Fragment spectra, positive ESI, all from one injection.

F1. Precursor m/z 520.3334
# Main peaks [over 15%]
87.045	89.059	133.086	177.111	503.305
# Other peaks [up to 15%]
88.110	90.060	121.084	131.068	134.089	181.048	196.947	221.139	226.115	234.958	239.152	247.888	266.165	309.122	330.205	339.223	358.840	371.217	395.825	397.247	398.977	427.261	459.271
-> [M+NH4]+ of C22H46O12, probably undecaethylene glycol, OCCOCCOCCOCCOCCOCCOCCOCCOCCOCCOCCO. (p = 0.88). RT = 1.4 min.
Candidates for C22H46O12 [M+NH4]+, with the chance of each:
- undecaethylene glycol, OCCOCCOCCOCCOCCOCCOCCOCCOCCOCCOCCO, p=88%
- not listed, p=12%
Annotated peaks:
- 503.305 C22H47O12+
- 239.152 C13H21NO3+•
- 221.139 C13H19NO2+•
- 177.111 C8H17O4+
- 133.086 C6H13O3+
- 89.059 C4H9O2+

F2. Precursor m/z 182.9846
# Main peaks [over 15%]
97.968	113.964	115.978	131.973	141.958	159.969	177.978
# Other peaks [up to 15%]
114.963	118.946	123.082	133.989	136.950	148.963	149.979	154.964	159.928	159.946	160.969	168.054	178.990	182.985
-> Likely inorganic or metal-containing ion. (p = 0.80). RT = 1.3 min

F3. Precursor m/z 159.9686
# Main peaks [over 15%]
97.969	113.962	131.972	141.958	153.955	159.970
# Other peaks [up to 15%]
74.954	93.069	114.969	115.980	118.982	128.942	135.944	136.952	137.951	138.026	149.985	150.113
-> Likely inorganic or metal-containing ion. (p = 0.80). RT = 1.3 min

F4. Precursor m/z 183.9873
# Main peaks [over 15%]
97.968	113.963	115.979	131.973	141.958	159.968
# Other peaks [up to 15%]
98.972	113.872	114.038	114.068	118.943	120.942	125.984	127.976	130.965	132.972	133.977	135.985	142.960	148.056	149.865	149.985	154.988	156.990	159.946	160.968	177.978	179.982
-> Likely inorganic or metal-containing ion. (p = 0.80). RT = 1.0 min

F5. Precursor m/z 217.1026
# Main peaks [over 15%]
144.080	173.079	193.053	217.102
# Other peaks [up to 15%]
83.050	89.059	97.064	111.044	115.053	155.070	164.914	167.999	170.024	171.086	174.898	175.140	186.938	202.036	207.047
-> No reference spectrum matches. Formula: undetermined. Fragments with one fitting formula: 171.086 C6H11N4O2+, 115.053 C9H7+, 89.059 C4H9O2+. Often a marker: 89.059 (polyethylene glycol unit); isomers are possible. RT = 1.0 min

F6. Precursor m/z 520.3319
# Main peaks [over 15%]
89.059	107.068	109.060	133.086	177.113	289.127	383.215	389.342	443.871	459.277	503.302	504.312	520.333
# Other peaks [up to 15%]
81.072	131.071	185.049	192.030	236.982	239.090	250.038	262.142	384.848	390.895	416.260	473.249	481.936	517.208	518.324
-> [M+NH4]+ of C22H46O12, probably undecaethylene glycol, OCCOCCOCCOCCOCCOCCOCCOCCOCCOCCOCCO. RT = 1.2 min

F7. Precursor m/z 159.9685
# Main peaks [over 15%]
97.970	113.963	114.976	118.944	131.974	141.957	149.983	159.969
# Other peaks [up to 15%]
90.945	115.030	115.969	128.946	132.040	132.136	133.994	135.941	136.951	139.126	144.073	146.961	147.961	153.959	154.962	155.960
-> Likely inorganic or metal-containing ion. (p = 0.80). RT = 1.0 min

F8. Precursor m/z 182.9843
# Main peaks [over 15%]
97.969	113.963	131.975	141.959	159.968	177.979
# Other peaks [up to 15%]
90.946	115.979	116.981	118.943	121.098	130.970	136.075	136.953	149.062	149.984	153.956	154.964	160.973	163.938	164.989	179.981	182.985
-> Likely inorganic or metal-containing ion. (p = 0.80). RT = 1.2 min

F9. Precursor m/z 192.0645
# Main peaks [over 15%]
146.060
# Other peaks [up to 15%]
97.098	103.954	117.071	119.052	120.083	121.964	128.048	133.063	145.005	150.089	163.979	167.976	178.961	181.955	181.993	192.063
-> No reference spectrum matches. Tentative formulas, best first: C10H10NO3+ 0.36. RT = 1.0 min

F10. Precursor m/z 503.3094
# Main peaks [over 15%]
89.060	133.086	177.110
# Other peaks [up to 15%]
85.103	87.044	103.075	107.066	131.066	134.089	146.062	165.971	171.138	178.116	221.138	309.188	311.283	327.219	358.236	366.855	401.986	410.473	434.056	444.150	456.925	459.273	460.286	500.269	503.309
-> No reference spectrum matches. Formula: undetermined. Fragments with one fitting formula: 89.060 C4H9O2+, 87.044 C4H7O2+. Often a marker: 89.060 (polyethylene glycol unit); isomers are possible. RT = 1.1 min

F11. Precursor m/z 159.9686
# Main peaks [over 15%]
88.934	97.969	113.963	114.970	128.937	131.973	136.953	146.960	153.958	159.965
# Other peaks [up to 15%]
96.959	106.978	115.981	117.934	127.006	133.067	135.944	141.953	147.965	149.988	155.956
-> Likely inorganic or metal-containing ion. (p = 0.65). RT = 1.3 min

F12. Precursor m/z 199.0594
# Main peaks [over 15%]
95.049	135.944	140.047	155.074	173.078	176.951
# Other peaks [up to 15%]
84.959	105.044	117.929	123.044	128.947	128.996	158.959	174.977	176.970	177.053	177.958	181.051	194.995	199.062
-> Tentatively Syringic acid, COc1cc(C(=O)O)cc(OC)c1O or a related isomer (C9H10O5, [M+H]+). Much of the strong signal is not assigned to this ion. RT = 1.3 min

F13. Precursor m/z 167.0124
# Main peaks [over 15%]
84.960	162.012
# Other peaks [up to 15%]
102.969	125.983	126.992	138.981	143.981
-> Likely inorganic or metal-containing ion. (p = 0.80). RT = 1.2 min

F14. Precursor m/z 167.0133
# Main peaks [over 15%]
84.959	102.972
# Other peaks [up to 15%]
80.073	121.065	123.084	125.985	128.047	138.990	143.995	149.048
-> Likely inorganic or metal-containing ion. (p = 0.80). RT = 1.0 min

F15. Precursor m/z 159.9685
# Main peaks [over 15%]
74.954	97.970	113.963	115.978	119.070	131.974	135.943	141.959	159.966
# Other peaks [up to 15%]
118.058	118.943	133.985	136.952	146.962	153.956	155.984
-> Likely inorganic or metal-containing ion. (p = 0.80). RT = 1.3 min

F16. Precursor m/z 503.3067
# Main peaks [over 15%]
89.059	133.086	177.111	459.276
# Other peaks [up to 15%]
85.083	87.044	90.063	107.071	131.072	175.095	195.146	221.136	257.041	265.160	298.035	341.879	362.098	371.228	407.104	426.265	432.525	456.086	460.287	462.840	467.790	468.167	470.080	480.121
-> [M+H]+ of C22H46O12, probably undecaethylene glycol, OCCOCCOCCOCCOCCOCCOCCOCCOCCOCCOCCO. This scan alone may not settle the call. (p = 0.77). RT = 1.1 min.
Candidates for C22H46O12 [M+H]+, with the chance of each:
- undecaethylene glycol, OCCOCCOCCOCCOCCOCCOCCOCCOCCOCCOCCO, p=77%
- not listed, p=23%
Annotated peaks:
- 459.276 C20H43O11+
- 371.228 C16H35O9+
- 133.086 C6H13O3+
- 89.059 C4H9O2+
- 87.044 C4H7O2+

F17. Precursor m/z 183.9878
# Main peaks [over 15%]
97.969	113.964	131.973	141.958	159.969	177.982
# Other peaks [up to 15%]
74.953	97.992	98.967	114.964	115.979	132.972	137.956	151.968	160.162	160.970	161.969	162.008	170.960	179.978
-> Likely inorganic or metal-containing ion. (p = 0.80). RT = 1.0 min

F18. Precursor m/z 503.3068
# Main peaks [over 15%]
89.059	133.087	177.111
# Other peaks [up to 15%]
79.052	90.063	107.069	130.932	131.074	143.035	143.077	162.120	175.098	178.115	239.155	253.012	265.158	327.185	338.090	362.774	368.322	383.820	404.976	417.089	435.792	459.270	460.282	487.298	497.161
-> Ion formula C22H47O12+; adduct and structure open. RT = 1.1 min

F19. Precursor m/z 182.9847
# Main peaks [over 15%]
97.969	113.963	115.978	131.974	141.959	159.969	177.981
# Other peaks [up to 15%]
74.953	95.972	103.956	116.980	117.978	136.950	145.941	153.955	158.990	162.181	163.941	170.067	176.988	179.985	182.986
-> Likely inorganic or metal-containing ion. (p = 0.80). RT = 1.3 min

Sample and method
Organism: Homo sapiens
Mass spectrometer: maXis
Sample: method: maXis QTOF LC-MS; treatment: diet with fewer than 10 types of plants
Dataset: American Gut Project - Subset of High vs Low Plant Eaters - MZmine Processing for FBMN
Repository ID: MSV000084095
